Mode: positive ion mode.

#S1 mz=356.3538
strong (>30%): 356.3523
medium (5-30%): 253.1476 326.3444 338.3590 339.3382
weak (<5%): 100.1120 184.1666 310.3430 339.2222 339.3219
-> Ion formula probably C22H46NO2+. This scan alone may not settle the call. RT = 267 s

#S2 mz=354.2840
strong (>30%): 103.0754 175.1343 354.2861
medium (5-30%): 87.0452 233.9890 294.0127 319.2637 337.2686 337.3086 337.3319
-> Tentatively CCCCOCCOCCOCOCCOCCOCCCC (C17H36O6, [M+NH4]+). This scan alone may not settle the call. RT = 272 s.
Peak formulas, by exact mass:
- 87.0452: C4H7O2+
- 103.0754: C5H11O2+
- 175.1343: C9H19O3+
- 354.2861: precursor
Chance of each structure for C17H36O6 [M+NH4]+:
- CCCCOCCOCCOCOCCOCCOCCCC, p=0.55
- other, p=0.45

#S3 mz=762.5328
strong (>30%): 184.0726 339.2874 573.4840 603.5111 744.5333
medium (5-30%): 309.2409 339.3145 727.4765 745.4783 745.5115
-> Tentatively the lipid PS 34:1 (C40H76NO10P, [M+H]+). RT = 291 s.
Peak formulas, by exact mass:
- 184.0726: C5H15NO4P+
- 309.2409: C19H33O3+
- 603.5111: C35H72O5P+

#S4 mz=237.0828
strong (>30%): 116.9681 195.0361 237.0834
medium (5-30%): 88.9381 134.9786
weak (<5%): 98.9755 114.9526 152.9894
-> Reads as calcium adduct ion (CaC8H21O3S+). RT = 267 s

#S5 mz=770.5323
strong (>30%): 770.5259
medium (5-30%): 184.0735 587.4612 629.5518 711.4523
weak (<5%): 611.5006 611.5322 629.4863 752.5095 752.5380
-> Tentatively the lipid PC 32:1;O (C40H78NO9P, [M+Na]+). Another ion of the same compound would help confirm this. RT = 291 s.
Peak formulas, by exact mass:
- 587.4612: C37H64O3P+
- 629.4863: C34H71NaO6P+
- 770.5259: precursor

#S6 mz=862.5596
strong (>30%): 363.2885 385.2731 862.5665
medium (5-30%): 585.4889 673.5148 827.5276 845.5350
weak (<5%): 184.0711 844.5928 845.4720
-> Ion formula probably C48H81NO10P+. RT = 292 s.
Peak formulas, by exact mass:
- 363.2885: C23H39O3+
- 585.4889: C38H65O4+
- 827.5276: C48H76O9P+ (loss of H2O + NH3)
- 845.5350: C48H78O10P+ (loss of NH3)
- 862.5665: precursor

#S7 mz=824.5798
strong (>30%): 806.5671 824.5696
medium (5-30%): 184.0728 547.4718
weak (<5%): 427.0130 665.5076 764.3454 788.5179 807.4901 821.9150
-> Probably PC 38:5;O, C46H82NO9P, as [M+H]+. RT = 271 s.
Peak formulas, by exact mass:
- 184.0728: C5H15NO4P+
- 547.4718: C35H63O4+
- 665.5076: C43H70O3P+
- 806.5671: C46H81NO8P+ (loss of H2O)

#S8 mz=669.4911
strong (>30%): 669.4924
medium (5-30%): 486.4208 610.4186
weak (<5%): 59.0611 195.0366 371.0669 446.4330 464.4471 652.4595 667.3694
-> Tentatively the lipid SM 30:1;O2 (C35H71N2O6P, [M+Na]+). RT = 268 s.
Peak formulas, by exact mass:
- 59.0611: C2H7N2+
- 446.4330: C28H57NNaO+
- 610.4186: C32H62NNaO6P+ (loss of C3H9N)
- 669.4924: precursor

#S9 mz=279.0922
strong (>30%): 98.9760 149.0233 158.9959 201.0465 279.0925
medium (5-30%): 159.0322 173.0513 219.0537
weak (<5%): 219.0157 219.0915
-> Likely metal adduct ion. RT = 267 s

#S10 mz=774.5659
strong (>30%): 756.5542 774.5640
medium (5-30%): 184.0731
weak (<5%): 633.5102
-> Probably PC 34:2;O, C42H80NO9P, as [M+H]+. RT = 290 s.
Peak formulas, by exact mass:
- 184.0731: C5H15NO4P+
- 633.5102: C39H69O6+
- 756.5542: C42H79NO8P+ (loss of H2O)
- 774.5640: precursor

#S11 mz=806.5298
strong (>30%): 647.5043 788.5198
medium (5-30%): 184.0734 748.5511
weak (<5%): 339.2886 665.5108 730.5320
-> Ion formula probably C45H77NO9P+. Likely class: Glycerophospholipids. RT = 284 s.
Peak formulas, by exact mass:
- 184.0734: C5H15NO4P+
- 788.5198: C45H75NO8P+ (loss of H2O)

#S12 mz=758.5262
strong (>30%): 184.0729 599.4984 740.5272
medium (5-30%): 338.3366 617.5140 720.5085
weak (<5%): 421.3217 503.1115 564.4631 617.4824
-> Ion formula probably C41H77NO9P+. RT = 276 s.
Peak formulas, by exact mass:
- 184.0729: C5H15NO4P+
- 564.4631: C34H62NO5+
- 617.5140: C39H69O5+
- 740.5272: C41H75NO8P+ (loss of H2O)

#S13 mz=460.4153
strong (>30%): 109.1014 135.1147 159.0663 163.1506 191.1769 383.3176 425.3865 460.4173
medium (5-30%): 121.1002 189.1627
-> The ion is C30H54NO2+. This scan alone may not settle the call. RT = 288 s

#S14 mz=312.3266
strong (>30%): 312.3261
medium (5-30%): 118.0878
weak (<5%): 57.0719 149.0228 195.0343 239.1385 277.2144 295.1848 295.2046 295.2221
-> Ion formula probably C20H42NO+. The call may need more than this one scan. RT = 272 s

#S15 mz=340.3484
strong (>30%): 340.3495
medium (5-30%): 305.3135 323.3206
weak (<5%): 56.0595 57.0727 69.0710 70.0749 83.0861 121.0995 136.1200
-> Fragments with one fitting formula: 83.0861 C6H11+, 69.0710 C5H9+. RT = 274 s

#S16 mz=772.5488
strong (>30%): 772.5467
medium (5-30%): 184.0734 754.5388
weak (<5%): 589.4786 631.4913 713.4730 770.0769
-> Neutral losses: H2O to 754.5388, C3H9N to 713.4730. RT = 289 s

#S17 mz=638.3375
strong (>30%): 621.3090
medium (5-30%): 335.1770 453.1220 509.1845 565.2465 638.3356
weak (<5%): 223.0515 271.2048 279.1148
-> Ion formula probably C33H54NO7P2+. RT = 288 s.
Peak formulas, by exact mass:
- 279.1148: C15H20O3P+
- 453.1220: C21H27O7P2+
- 509.1845: C25H35O7P2+
- 565.2465: C29H43O7P2+ (loss of C4H11N)
- 621.3090: C33H51O7P2+ (loss of NH3)
- 638.3356: precursor
Chance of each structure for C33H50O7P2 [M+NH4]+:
- CC(C)(C)c1ccc(OP2OCC3(CO2)COP(=O)(Oc2ccc(C(C)(C)C)cc2C(C)(C)C)OC3)c(C(C)(C)C)c1, p=0.39
- other, p=0.61

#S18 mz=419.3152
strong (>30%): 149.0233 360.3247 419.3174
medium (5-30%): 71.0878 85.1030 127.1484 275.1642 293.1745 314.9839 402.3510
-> Likely Diisononyl phthalate, CC(C)CCCCCCOC(=O)c1ccccc1C(=O)OCCCCCCC(C)C or a close isomer (C26H42O4, [M+H]+). Likely class: Benzene and substituted derivatives. This scan alone may not settle the call. RT = 281 s.
Peak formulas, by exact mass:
- 127.1484: C9H19+
- 149.0233: C8H5O3+
- 275.1642: C17H23O3+
- 293.1745: C17H25O4+
- 419.3174: precursor
Chance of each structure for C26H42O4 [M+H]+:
- Diisononyl phthalate, CC(C)CCCCCCOC(=O)c1ccccc1C(=O)OCCCCCCC(C)C, p=0.71
- Bis(3,5,5-trimethylhexyl) phthalate, CC(CCOC(=O)c1ccccc1C(=O)OCCC(C)CC(C)(C)C)CC(C)(C)C, p=0.07
- other, p=0.22

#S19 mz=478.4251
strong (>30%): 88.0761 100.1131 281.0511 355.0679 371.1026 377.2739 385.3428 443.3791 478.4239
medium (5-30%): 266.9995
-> Fragments with one fitting formula: 100.1131 C6H14N+, 88.0761 C4H10NO+. RT = 268 s

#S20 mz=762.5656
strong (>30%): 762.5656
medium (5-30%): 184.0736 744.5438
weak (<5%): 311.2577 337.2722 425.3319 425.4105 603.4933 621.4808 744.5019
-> Tentatively the lipid PS O-35:1 (C41H80NO9P, [M+H]+). This scan alone may not settle the call. RT = 276 s.
Peak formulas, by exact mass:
- 184.0736: C5H15NO4P+
- 311.2577: C19H35O3+
- 337.2722: C21H37O3+
- 603.4933: C38H68O3P+
- 762.5656: precursor

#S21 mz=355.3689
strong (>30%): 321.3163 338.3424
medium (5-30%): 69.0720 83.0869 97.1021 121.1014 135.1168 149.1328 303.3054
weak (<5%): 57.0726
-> Ion formula probably C22H47N2O+. RT = 275 s.
Peak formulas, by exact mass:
- 97.1021: C7H13+
- 121.1014: C9H13+
- 135.1168: C10H15+
- 149.1328: C11H17+
- 338.3424: C22H44NO+ (loss of NH3)

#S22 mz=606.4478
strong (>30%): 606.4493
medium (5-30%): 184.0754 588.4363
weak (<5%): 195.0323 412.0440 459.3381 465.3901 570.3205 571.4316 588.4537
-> Likely formula C32H64NO7P ([M+H]+, ion C32H65NO7P+). Likely class: Glycerophospholipids. RT = 273 s.
Peak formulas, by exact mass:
- 184.0754: C12H10NO+
- 588.4363: C32H63NO6P+ (loss of H2O)
- 606.4493: precursor

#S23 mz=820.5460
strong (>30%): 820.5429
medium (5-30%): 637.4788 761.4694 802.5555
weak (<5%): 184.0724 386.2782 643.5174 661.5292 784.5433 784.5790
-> Likely formula C44H80NO9P ([M+Na]+, ion C44H80NNaO9P+). Likely class: Glycerophospholipids. RT = 276 s.
Peak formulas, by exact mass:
- 386.2782: C19H42NNaO3P+
- 761.4694: C41H71NaO9P+ (loss of C3H9N)
- 820.5429: precursor

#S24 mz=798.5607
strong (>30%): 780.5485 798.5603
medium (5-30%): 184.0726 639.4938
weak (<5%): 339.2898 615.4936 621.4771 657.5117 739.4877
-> Ion formula probably C44H81NO9P+. RT = 284 s

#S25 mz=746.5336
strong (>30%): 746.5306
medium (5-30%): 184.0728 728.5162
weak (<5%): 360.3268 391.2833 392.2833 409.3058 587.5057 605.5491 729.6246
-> Probably PC 32:2;O, C40H76NO9P, as [M+H]+. RT = 274 s.
Peak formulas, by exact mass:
- 184.0728: C5H15NO4P+
- 360.3268: C24H42NO+
- 391.2833: C24H39O4+
- 746.5306: precursor

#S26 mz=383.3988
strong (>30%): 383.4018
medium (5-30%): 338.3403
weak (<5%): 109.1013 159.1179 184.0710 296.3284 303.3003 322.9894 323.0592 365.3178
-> Ion formula probably C24H51N2O+. RT = 275 s.
Peak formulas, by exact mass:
- 109.1013: C8H13+
- 338.3403: C22H44NO+ (loss of C2H7N)
- 383.4018: precursor
Chance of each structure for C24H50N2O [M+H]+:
- N-[3-(dimethylamino)propyl]nonadecanamide, CCCCCCCCCCCCCCCCCCC(=O)NCCCN(C)C, p=0.21
- N-[2-(dimethylamino)ethyl]icosanamide, CCCCCCCCCCCCCCCCCCCC(=O)NCCN(C)C, p=0.06
- other, p=0.73

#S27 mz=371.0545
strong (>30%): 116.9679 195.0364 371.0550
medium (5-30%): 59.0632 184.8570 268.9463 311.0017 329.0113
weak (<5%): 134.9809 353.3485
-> Likely metal adduct ion. RT = 267 s

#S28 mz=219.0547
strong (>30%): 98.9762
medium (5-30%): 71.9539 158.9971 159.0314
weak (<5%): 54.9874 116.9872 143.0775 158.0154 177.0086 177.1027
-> Likely metal adduct ion. RT = 290 s

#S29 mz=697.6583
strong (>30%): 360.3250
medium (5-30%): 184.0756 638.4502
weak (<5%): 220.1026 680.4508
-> Ion formula probably C44H86N2NaO2+. RT = 283 s

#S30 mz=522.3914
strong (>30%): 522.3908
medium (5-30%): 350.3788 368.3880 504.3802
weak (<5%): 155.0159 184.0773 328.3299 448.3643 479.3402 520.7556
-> Tentatively the lipid LPE O-22:1 (C27H56NO6P, [M+H]+). RT = 293 s.
Peak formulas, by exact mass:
- 350.3788: C24H48N+
- 368.3880: C24H50NO+
- 504.3802: C27H55NO5P+ (loss of H2O)
- 522.3908: precursor

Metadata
Organism: Homo sapiens
Material: cultured liver cells
Method: positive mode QTOF
Strain: Huh-7
Project: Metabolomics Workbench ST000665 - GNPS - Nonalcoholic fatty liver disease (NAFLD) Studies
